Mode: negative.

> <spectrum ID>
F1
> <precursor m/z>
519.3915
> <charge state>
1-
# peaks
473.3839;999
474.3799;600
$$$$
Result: Tentative composition C28H55O8-. (p = 0.72). tR 9.3 min.

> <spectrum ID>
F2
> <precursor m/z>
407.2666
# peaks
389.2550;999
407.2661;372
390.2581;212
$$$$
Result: Tentative composition C20H39O8-. This scan alone may not settle the call. (p = 0.79). tR 9.3 min.

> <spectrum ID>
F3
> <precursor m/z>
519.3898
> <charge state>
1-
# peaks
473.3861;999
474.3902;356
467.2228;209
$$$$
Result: Ion formula C28H55O8-; adduct and structure open. This scan alone may not settle the call. (p = 0.95). tR 9.3 min.

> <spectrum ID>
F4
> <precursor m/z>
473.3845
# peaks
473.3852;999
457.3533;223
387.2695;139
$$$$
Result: Tentative composition C27H53O6-. This ion alone may not settle the call. (p = 0.68). tR 9.3 min.

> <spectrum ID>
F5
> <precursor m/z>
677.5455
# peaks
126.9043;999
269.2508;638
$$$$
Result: Reads as inorganic or metal-containing ion. This scan alone may not settle the call. (p = 0.75). tR 9.3 min.

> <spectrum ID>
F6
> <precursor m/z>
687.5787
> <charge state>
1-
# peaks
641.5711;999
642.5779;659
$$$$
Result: Reads as inorganic or metal-containing ion. (p = 0.80). tR 9.4 min.

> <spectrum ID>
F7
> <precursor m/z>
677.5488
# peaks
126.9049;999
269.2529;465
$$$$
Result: Reads as inorganic or metal-containing ion. This scan alone may not settle the call. (p = 0.78). tR 9.4 min.

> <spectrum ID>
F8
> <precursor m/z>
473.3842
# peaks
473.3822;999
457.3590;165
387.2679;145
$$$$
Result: Tentative composition C27H53O6-. This ion alone may not settle the call. tR 9.4 min.

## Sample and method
MS platform: Bruker timsTOF
Run details: run type: blank
Project: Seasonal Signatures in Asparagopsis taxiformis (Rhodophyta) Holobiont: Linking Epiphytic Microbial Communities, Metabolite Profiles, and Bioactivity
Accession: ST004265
